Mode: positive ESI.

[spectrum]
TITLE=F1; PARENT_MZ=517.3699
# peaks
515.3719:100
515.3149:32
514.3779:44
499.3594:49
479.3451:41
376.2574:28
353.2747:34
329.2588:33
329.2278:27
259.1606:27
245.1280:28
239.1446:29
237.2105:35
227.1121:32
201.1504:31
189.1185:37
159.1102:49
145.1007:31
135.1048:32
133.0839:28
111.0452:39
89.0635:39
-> Neutral losses: H2O to 499.3594. By mass alone: 145.1007 C11H13+, 111.0452 C6H7O2+. No confident formula. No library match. Elutes at 6.5 min.

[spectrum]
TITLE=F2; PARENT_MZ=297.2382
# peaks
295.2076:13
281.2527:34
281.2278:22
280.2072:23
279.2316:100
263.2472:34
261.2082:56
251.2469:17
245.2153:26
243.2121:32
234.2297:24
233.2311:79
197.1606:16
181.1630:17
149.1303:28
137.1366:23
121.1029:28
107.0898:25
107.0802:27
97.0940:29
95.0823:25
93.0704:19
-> By mass alone: 107.0802 C3H11N2O2+, 93.0704 C7H9+. No confident formula. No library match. Elutes at 6.5 min.

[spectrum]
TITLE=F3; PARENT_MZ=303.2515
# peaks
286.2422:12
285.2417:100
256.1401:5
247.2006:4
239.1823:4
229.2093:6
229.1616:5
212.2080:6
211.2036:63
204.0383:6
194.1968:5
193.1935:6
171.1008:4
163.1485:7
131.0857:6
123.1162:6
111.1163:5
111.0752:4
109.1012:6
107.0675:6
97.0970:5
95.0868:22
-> Tentatively the lipid MG 14:0 (C17H34O4, [M+H]+). Elutes at 6.5 min.
Peaks: m/z 109.1012 C8H13+; m/z 111.1163 C8H15+; m/z 123.1162 C9H15+; m/z 131.0857 C10H11+; m/z 163.1485 C12H19+; m/z 193.1935 C14H25+; m/z 211.2036 C14H27O+ (loss of C3H8O3); m/z 285.2417 C17H33O3+ (loss of H2O)

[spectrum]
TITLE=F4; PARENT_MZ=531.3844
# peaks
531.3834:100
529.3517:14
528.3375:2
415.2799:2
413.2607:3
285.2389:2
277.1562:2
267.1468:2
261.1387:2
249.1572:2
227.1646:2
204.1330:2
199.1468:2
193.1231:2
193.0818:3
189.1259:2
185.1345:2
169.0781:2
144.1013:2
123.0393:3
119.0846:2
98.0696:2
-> Tentative composition C27H56NaO8+. This ion alone may not settle the call. Elutes at 6.5 min.

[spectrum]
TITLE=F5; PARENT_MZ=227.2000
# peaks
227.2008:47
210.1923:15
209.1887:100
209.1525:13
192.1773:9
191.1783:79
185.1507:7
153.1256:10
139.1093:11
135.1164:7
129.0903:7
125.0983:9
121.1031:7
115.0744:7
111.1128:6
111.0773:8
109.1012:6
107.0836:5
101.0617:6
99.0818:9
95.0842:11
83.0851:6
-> Likely formula C14H26O2 ([M+H]+, ion C14H27O2+). This scan alone may not settle the call. Elutes at 6.6 min.
Candidates for C14H26O2 [M+H]+, with the chance of each: delta-Tetradecalactone, CCCCCCCCCC1CCCC(=O)O1: 17%; something else: 83%
Peaks: m/z 83.0851 C6H11+; m/z 95.0842 C7H11+; m/z 109.1012 C8H13+; m/z 115.0744 C6H11O2+; m/z 129.0903 C7H13O2+ (loss of C7H14); m/z 191.1783 C14H23+ (loss of 2 H2O); m/z 209.1887 C14H25O+ (loss of H2O); m/z 227.2008 precursor

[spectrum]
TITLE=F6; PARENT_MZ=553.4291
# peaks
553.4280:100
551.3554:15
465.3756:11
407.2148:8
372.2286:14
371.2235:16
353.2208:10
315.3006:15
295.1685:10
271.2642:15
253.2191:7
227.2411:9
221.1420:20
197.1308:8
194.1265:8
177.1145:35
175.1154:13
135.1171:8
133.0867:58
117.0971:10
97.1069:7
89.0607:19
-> Tentative composition C29H61O9+. Elutes at 6.6 min.

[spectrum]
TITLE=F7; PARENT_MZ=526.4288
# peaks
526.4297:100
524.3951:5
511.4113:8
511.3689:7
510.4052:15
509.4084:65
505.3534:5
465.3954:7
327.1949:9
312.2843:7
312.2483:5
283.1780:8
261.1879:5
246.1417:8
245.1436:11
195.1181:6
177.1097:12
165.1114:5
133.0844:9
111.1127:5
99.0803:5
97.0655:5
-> Tentative composition C27H60NO8+. This ion alone may not settle the call. Elutes at 6.6 min.

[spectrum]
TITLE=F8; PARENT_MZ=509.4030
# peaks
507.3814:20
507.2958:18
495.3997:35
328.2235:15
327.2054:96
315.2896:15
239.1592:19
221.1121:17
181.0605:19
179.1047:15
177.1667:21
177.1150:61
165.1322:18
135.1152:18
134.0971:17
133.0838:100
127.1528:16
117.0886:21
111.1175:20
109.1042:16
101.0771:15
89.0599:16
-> Tentative composition C27H57O8+. This scan alone may not settle the call. Some main peaks are unassigned, so the spectrum may be mixed. Elutes at 6.6 min.

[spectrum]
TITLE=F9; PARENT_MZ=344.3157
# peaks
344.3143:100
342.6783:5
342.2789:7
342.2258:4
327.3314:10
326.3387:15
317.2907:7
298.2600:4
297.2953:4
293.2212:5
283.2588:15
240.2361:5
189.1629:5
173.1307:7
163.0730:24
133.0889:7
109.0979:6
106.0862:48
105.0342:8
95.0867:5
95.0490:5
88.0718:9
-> Likely formula C20H41NO3 ([M+H]+, ion C20H42NO3+). Elutes at 6.7 min.

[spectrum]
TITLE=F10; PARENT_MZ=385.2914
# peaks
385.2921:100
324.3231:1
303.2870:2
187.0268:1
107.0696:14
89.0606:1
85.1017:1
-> Tentatively 3,6,9,12-Tetraoxatetracosan-1-ol, CCCCCCCCCCCCOCCOCCOCCOCCO or a related isomer (C20H42O5, [M+Na]+). Likely class: Organooxygen compounds. This ion alone may not settle the call. Elutes at 6.7 min.
Peaks: m/z 107.0696 C4H11O3+; m/z 303.2870 C18H39O3+ (loss of C2H3NaO2); m/z 385.2921 precursor

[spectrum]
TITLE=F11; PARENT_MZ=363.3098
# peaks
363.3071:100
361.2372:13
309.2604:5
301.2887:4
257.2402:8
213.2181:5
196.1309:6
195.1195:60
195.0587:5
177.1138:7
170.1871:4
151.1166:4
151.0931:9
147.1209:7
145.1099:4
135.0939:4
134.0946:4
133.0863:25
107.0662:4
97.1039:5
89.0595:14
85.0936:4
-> Likely formula C20H42O5 ([M+H]+, ion C20H43O5+). Elutes at 6.7 min.

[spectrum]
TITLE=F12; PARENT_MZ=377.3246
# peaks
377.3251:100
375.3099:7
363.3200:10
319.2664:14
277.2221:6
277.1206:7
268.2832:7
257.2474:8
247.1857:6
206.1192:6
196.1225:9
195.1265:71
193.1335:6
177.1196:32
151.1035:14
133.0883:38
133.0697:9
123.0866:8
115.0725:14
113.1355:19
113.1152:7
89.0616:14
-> Likely formula C21H44O5 ([M+H]+, ion C21H45O5+). Some main peaks are unassigned, so the spectrum may be mixed. Elutes at 6.7 min.

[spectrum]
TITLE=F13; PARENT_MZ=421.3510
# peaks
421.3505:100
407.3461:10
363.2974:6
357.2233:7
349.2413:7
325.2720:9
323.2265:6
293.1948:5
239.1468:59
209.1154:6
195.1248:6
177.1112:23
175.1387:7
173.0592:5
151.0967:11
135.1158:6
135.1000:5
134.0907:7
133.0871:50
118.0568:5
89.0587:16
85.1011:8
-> Likely formula C23H48O6 ([M+H]+, ion C23H49O6+). Elutes at 6.7 min.
Candidates for C23H48O6 [M+H]+, with the chance of each: 2-[2-[2-[2-(2-tridecoxyethoxy)ethoxy]ethoxy]ethoxy]ethanol, CCCCCCCCCCCCCOCCOCCOCCOCCOCCO: 9%; CCCCCCCOCCOCCOCCOCCOCCOCCCCCC: 4%; something else: 87%
Peaks: m/z 85.1011 C6H13+; m/z 135.1000 C6H15O3+; m/z 135.1158 C10H15+; m/z 151.0967 C6H15O4+; m/z 239.1468 C10H23O6+; m/z 293.1948 C14H29O6+; m/z 325.2720 C20H37O3+ (loss of C3H12O3); m/z 421.3505 precursor

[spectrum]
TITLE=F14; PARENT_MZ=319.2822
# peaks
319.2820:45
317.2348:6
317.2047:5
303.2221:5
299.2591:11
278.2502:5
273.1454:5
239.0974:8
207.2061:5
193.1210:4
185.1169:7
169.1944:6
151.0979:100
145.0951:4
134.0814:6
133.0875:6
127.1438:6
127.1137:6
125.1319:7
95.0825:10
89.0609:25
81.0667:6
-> The ion is C18H39O4+. This scan alone may not settle the call. Elutes at 6.7 min.

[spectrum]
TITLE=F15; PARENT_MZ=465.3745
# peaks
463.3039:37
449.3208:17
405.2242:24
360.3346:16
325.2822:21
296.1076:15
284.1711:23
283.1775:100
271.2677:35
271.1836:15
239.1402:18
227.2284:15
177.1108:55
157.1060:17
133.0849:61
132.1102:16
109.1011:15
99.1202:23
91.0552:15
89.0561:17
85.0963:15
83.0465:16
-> By mass alone: 109.1011 C8H13+, 91.0552 C7H7+. Often a marker: 91.0552 (benzyl or tropylium); isomers are possible. No confident formula. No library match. Elutes at 6.7 min.

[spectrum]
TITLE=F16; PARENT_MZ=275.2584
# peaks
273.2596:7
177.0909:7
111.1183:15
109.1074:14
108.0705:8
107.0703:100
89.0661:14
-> Tentatively 2-(2-dodecoxyethoxy)ethanol, CCCCCCCCCCCCOCCOCCO or a related isomer (C16H34O3, [M+H]+). This scan alone may not settle the call. Elutes at 6.7 min.
Candidates for C16H34O3 [M+H]+, with the chance of each: 2-(2-dodecoxyethoxy)ethanol, CCCCCCCCCCCCOCCOCCO: 62%; something else: 38%
Peaks: m/z 107.0703 C4H11O3+

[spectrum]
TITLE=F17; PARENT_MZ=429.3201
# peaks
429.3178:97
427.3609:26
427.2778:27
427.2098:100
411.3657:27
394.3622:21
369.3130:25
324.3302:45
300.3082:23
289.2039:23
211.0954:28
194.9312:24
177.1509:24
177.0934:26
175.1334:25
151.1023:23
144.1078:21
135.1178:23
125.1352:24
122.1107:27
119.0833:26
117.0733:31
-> Tentative composition C22H46NaO6+. This ion alone may not settle the call. Some main peaks are unassigned, so the spectrum may be mixed. Elutes at 6.7 min.

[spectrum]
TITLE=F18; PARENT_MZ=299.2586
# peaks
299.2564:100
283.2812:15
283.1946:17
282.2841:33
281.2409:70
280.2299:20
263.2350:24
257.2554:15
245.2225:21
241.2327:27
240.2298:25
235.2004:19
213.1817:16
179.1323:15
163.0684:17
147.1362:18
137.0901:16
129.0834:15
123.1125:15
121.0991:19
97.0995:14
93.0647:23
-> Tentative composition C18H35O3+. This scan alone may not settle the call. Some main peaks are unassigned, so the spectrum may be mixed. Elutes at 6.8 min.

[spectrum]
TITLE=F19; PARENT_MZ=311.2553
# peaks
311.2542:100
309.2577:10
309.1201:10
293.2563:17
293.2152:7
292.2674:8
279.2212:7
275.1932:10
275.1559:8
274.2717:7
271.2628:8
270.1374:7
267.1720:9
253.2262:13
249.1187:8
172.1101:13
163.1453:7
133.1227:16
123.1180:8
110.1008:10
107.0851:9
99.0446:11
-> By mass alone: 133.1227 C7H17O2+, 123.1180 C9H15+, 107.0851 C8H11+, 99.0446 C5H7O2+. No confident formula. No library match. Elutes at 6.8 min.

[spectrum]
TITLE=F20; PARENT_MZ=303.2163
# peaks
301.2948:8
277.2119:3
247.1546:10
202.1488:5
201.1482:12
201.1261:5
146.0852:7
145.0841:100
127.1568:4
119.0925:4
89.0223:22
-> Tentative composition C16H31O5+. This scan alone may not settle the call. Some main peaks are unassigned, so the spectrum may be mixed. Elutes at 6.8 min.

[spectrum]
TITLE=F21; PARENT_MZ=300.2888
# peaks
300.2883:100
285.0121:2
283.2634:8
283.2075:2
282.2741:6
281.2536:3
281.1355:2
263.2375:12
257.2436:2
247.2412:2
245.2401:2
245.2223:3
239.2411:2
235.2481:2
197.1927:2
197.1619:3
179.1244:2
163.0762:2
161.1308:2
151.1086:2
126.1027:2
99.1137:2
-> The ion is C18H38NO2+. Elutes at 6.8 min.

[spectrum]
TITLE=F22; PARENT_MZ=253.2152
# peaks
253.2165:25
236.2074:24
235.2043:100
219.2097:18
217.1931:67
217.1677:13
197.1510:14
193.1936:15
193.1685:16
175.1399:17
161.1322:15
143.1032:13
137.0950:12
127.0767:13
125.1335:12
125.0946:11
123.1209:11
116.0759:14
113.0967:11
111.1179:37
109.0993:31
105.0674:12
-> The ion is C16H29O2+. Elutes at 6.8 min.

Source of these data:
Species: Homo sapiens
Mass spectrometer: maXis
Study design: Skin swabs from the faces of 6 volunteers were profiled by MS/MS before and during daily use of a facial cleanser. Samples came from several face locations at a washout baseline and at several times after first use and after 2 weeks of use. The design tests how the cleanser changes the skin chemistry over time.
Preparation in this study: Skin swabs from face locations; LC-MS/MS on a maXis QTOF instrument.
Treatment: Colgate facial cleanser
Time: day 1, 8 hours after first use
Material: facial skin swab
Project: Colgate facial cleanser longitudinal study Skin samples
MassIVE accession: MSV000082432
